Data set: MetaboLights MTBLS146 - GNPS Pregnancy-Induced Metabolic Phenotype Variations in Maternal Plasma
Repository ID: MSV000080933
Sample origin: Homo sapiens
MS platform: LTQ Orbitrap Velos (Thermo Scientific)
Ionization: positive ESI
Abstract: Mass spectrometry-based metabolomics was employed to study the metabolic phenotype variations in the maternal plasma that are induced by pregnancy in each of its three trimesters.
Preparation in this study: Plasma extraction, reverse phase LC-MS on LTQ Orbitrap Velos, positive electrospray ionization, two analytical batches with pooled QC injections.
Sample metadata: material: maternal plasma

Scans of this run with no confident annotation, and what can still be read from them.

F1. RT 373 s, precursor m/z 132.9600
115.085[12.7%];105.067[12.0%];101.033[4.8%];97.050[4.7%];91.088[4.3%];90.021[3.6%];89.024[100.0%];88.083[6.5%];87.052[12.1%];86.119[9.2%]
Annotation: Likely inorganic or metal-containing ion. A better scan would help confirm this.

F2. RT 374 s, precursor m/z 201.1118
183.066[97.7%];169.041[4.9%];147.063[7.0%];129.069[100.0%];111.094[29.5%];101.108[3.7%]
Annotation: Tentative composition C10H17O4+. A better scan would help confirm this. Some main peaks are unassigned, so the spectrum may be mixed.

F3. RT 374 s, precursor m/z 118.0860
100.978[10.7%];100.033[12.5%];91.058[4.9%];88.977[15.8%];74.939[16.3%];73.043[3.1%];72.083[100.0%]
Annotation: Tentative composition C5H12NO2+.

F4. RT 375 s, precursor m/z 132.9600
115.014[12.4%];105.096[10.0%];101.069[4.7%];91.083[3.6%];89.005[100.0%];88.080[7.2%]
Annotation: Likely inorganic or metal-containing ion. A better scan would help confirm this.

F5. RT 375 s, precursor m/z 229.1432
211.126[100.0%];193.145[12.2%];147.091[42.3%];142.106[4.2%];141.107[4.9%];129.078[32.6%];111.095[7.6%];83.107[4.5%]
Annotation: Tentative composition C12H21O4+. A better scan would help confirm this. Some main peaks are unassigned, so the spectrum may be mixed.

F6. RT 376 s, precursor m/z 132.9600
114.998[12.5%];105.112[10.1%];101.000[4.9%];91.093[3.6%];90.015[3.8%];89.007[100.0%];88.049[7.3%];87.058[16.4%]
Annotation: Likely inorganic or metal-containing ion. A better scan would help confirm this.

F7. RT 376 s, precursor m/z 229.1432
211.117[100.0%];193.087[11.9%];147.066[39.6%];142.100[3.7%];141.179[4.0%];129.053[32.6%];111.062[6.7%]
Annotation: Ion formula C12H21O4+; adduct and structure open. A better scan would help confirm this. Some main peaks are unassigned, so the spectrum may be mixed.

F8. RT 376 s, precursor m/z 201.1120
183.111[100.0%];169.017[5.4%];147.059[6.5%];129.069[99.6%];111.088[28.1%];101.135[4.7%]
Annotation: Tentative composition C10H17O4+. A better scan would help confirm this. Some main peaks are unassigned, so the spectrum may be mixed.

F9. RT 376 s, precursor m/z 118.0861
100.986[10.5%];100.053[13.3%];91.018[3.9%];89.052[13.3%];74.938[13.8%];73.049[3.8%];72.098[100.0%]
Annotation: Ion formula C5H12NO2+; adduct and structure open. Some main peaks are unassigned, so the spectrum may be mixed.

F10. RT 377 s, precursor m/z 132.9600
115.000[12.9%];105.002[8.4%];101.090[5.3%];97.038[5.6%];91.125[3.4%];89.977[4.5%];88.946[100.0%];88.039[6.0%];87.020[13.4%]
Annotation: Likely inorganic or metal-containing ion. A better scan would help confirm this.

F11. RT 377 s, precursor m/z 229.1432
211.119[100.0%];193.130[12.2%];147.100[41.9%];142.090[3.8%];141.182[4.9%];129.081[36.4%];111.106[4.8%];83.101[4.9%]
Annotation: Tentative composition C12H21O4+. A better scan would help confirm this. Some main peaks are unassigned, so the spectrum may be mixed.

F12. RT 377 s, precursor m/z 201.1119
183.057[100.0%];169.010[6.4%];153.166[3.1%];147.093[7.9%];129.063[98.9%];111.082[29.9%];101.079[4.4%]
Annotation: Tentative composition C10H17O4+. A better scan would help confirm this. Some main peaks are unassigned, so the spectrum may be mixed.

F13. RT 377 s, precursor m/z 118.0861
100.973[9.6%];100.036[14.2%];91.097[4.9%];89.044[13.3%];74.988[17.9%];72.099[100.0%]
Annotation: Tentative composition C5H12NO2+. Some main peaks are unassigned, so the spectrum may be mixed.

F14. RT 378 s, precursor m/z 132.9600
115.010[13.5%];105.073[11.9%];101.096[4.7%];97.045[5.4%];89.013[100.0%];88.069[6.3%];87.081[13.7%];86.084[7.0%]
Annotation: Likely inorganic or metal-containing ion. A better scan would help confirm this.

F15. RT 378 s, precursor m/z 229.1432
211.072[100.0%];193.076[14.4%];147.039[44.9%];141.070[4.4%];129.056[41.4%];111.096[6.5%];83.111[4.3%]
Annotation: Tentative composition C12H21O4+. A better scan would help confirm this. Some main peaks are unassigned, so the spectrum may be mixed.

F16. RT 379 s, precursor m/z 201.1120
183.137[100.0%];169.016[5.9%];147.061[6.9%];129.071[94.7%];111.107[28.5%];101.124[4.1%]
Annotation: Tentative composition C10H17O4+. A better scan would help confirm this. Some main peaks are unassigned, so the spectrum may be mixed.
